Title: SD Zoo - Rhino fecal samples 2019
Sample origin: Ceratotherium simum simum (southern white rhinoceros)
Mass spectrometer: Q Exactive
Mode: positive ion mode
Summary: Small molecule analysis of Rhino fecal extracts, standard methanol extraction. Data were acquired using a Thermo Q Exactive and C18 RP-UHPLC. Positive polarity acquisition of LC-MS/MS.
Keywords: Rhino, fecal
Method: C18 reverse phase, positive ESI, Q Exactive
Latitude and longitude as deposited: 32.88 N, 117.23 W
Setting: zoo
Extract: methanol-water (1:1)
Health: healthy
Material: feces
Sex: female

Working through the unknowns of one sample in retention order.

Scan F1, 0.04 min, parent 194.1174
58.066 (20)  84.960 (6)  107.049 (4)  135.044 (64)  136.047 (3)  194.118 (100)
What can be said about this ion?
[M]+ of C11H16NO2; best candidate, uncertain: (4-carboxyphenyl)methyl-trimethylazanium, C[N+](C)(C)Cc1ccc(C(=O)O)cc1. Estimated probability 0.57.
Fragment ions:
58.066 C3H8N+
107.049 C7H7O+
135.044 C8H7O2+
194.118 C11H16NO2+ precursor
Structure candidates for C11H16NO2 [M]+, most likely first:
(4-carboxyphenyl)methyl-trimethylazanium, C[N+](C)(C)Cc1ccc(C(=O)O)cc1: 0.57
(3-carboxyphenyl)methyl-trimethylazanium, C[N+](C)(C)Cc1cccc(C(=O)O)c1: 0.06
something else: 0.37

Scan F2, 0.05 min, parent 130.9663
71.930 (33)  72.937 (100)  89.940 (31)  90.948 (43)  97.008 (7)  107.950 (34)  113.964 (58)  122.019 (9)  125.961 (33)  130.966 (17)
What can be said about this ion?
Reads as inorganic or metal-containing ion. Estimated probability 0.80.

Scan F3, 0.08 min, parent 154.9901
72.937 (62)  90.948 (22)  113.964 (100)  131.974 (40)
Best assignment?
Reads as inorganic or metal-containing ion. Estimated probability 0.80.

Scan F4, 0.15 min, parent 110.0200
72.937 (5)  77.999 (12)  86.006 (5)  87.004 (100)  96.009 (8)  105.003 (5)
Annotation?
Likely magnesium adduct ion: MgC2H4N3O+. Estimated probability 0.92.

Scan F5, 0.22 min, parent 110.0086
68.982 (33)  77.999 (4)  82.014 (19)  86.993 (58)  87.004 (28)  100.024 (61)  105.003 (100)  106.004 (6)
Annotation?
Likely magnesium adduct ion: MgC3H4NO2+. Estimated probability 0.96.

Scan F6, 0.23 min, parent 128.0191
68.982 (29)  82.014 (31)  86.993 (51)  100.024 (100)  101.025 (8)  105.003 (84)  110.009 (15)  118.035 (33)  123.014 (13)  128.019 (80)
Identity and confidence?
Likely magnesium adduct ion: MgC3H6NO3+. Estimated probability 0.73.

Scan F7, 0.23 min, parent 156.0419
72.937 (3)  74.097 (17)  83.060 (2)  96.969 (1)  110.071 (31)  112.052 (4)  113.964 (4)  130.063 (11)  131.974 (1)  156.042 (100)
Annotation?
Reads as inorganic or metal-containing ion. This scan alone may not settle the call. Estimated probability 0.78.

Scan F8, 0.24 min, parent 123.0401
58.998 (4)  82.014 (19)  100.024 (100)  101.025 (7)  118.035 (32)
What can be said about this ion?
Likely magnesium adduct ion: MgC4H7N2O+. Estimated probability 0.89.

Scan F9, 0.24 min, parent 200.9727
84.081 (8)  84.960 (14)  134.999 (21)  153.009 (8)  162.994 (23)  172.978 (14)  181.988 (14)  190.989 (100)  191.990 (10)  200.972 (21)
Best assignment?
Likely magnesium adduct ion: MgC8H3NO2S+. Estimated probability 0.62.

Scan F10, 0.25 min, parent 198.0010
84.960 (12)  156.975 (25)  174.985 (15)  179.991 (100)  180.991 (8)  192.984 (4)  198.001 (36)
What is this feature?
Likely formula C5H5NO6 ([M+Na]+, ion C5H5NNaO6+). Estimated probability 0.73.
Fragment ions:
156.975 C3H2NaO6+
179.991 C5H3NNaO5+
198.001 C5H5NNaO6+ precursor
Structure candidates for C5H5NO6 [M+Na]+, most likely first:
N=C(C(=O)O)C(C(=O)O)C(=O)O (in silico): 0.11
O=C1NC(=O)C(O)(O)C(O)=C1O (in silico): 0.04
something else: 0.85

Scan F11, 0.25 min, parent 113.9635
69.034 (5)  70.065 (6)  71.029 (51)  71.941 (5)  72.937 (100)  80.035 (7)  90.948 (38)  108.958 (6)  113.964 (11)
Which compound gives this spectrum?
Likely iron adduct ion: FeC2H4NO+. Estimated probability 0.97.

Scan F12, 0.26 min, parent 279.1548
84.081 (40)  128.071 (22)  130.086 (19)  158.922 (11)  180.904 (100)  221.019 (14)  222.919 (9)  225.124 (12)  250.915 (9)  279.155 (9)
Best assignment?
Ion formula C11H23N2O6+; adduct and structure open. This scan alone may not settle the call. Some main peaks are unassigned, so the spectrum may be mixed.

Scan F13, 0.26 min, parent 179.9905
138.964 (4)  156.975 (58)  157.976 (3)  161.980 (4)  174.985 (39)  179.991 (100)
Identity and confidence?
Reads as inorganic or metal-containing ion. Estimated probability 0.80.

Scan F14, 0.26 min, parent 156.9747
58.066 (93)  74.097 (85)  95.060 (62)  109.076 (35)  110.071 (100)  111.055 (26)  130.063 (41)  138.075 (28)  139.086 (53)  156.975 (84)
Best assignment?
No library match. No confident formula.

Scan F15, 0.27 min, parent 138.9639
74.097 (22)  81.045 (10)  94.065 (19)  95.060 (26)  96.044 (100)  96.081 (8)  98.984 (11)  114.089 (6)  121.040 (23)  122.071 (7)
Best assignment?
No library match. No confident formula.

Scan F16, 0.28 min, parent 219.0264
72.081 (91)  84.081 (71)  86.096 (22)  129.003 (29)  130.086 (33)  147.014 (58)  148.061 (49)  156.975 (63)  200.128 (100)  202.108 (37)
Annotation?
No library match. No confident formula.

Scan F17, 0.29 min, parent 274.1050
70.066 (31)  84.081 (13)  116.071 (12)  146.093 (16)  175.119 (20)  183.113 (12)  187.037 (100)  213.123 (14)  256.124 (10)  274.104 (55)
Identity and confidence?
Tentative composition C10H21KNO5+. Another ion of the same compound would help confirm this. Estimated probability 0.51.
Fragment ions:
70.066 C4H8N+
84.081 C5H10N+
116.071 C5H10NO2+
187.037 C6H12KO4+
274.104 C10H21KNO5+ precursor

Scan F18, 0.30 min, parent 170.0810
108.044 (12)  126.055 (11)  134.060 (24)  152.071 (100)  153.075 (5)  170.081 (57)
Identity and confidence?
Likely pyridoxine, Cc1ncc(CO)c(CO)c1O (C8H11NO3, [M+H]+). Likely class: Pyridines and derivatives. Estimated probability 0.80.
Fragment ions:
108.044 C6H6NO+
126.055 C6H8NO2+
134.060 C8H8NO+
152.071 C8H10NO2+
170.081 C8H12NO3+ precursor
Structure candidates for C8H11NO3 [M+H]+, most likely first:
pyridoxine, Cc1ncc(CO)c(CO)c1O: 0.80
something else: 0.20

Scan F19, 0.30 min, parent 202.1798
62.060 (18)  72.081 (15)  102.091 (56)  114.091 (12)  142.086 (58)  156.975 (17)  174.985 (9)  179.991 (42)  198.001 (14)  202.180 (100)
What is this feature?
Ion formula C11H24NO2+; adduct and structure open.

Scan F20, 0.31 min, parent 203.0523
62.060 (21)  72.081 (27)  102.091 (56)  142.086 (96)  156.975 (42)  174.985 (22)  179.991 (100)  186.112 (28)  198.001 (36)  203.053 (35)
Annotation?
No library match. No confident formula.

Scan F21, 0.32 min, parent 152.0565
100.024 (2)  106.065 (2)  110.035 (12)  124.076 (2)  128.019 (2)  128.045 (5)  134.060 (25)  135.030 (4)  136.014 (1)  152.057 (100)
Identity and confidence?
Ion formula C5H6N5O+; adduct and structure open.

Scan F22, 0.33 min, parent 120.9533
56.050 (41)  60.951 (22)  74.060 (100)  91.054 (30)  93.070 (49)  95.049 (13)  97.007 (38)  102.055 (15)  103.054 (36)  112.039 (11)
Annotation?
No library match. No confident formula.

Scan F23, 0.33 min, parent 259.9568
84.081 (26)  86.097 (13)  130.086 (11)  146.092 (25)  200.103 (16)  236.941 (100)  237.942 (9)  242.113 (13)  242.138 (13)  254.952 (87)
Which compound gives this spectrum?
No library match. No confident formula.

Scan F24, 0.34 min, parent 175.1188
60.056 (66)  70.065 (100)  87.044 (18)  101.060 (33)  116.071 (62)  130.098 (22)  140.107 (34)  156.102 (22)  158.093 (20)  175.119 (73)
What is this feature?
Ion formula C6H15N4O2+; adduct and structure open. This scan alone may not settle the call. Estimated probability 0.98.
Fragment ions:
70.065 C4H8N+
87.044 C4H7O2+
116.071 C5H10NO2+
130.098 C5H12N3O+
158.093 C6H12N3O2+
175.119 C6H15N4O2+ precursor

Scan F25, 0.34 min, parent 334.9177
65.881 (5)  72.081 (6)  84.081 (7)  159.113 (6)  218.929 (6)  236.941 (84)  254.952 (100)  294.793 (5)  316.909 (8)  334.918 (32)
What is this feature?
Reads as inorganic or metal-containing ion. Estimated probability 0.80.

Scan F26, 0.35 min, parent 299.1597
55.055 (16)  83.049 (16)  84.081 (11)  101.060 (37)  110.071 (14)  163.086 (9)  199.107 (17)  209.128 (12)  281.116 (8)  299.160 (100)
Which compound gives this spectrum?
Tentative composition C14H23N2O5+. This scan alone may not settle the call. Estimated probability 0.88.
Fragment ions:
55.055 C4H7+
83.049 C5H7O+
84.081 C5H10N+
101.060 C5H9O2+
163.086 C9H11N2O+
199.107 C9H15N2O3+
209.128 C11H17N2O2+
299.160 C14H23N2O5+ precursor

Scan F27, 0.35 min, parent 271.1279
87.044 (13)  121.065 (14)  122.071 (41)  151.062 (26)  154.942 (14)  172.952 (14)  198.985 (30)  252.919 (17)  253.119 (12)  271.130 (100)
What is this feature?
Tentative composition C12H19N2O5+. This scan alone may not settle the call.

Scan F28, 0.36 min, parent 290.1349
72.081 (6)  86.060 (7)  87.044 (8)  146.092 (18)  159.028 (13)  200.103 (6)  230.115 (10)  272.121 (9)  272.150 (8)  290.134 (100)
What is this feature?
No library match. No confident formula. Small ions: 146.092 C5H12N3O2+, 87.044 C4H7O2+, 86.060 C4H8NO+, 72.081 C4H10N+.

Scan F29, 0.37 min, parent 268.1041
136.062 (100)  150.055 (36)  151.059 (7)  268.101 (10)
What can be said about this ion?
Likely Adenosine, Nc1ncnc2c1ncn2C1OC(CO)C(O)C1O (C10H13N5O4, [M+H]+). Estimated probability 0.76.
Fragment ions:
136.062 C5H6N5+ protonated adenine
150.055 C8H8NO2+
268.101 C10H14N5O4+ precursor
Structure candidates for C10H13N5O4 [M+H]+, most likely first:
Adenosine, Nc1ncnc2c1ncn2C1OC(CO)C(O)C1O: 0.76
something else: 0.24

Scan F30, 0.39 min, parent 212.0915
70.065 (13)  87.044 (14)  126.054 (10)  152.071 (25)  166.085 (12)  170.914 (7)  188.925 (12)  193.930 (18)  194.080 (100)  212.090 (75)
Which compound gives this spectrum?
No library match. No confident formula. Neutral losses: H2O to 194.080, CH2O2 to 166.085, C2H4O2 to 152.071. Small ions: 152.071 C8H10NO2+, 87.044 C4H7O2+, 70.065 C4H8N+.

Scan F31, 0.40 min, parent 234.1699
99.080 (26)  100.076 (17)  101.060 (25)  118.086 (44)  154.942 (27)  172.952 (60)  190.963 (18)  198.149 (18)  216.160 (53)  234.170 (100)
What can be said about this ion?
Likely formula C11H23NO4 ([M+H]+, ion C11H24NO4+). Estimated probability 0.72.
Fragment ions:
99.080 C6H11O+
100.076 C5H10NO+
101.060 C5H9O2+
118.086 C5H12NO2+
198.149 C11H20NO2+
216.160 C11H22NO3+
234.170 C11H24NO4+ precursor

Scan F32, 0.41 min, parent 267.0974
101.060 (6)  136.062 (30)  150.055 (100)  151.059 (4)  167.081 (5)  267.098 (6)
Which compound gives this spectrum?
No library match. Candidate ion formulas, none certain: C12H15N2O5+ 0.77. If right, neutral C12H14N2O5, [M+H]+. Under C12H15N2O5+: main product ions: 167.081 C8H11N2O2+, 150.055 C8H8NO2+, 101.060 C5H9O2+.

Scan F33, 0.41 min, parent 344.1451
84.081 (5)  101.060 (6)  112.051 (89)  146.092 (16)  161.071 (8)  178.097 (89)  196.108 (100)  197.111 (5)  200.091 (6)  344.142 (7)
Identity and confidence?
Tentative composition C14H22N3O7+. Another ion of the same compound would help confirm this. Estimated probability 0.58.
Fragment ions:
84.081 C5H10N+
101.060 C5H9O2+
112.051 C4H6N3O+
146.092 C5H12N3O2+
161.071 C9H9N2O+
178.097 C9H12N3O+
196.108 C9H14N3O2+
200.091 C9H14NO4+
344.142 C14H22N3O7+ precursor

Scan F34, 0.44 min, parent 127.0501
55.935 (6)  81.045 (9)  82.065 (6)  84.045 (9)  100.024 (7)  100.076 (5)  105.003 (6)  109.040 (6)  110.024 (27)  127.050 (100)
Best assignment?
[M+H]+ of C5H6N2O2; best candidate, uncertain: Thymine, Cc1cnc(O)nc1O. Estimated probability 0.58.
Fragment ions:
81.045 C4H5N2+
84.045 C4H6NO+
109.040 C5H5N2O+
110.024 C5H4NO2+
127.050 C5H7N2O2+ precursor
Structure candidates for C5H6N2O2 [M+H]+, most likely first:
Thymine, Cc1cnc(O)nc1O: 0.58
5-methyl-1,2-dihydropyridazine-3,4-dione, Cc1c[nH][nH]c(=O)c1=O: 0.11
6-hydroxy-5-methyl-1H-pyrazin-2-one, Cc1ncc(=O)[nH]c1O: 0.03
something else: 0.28
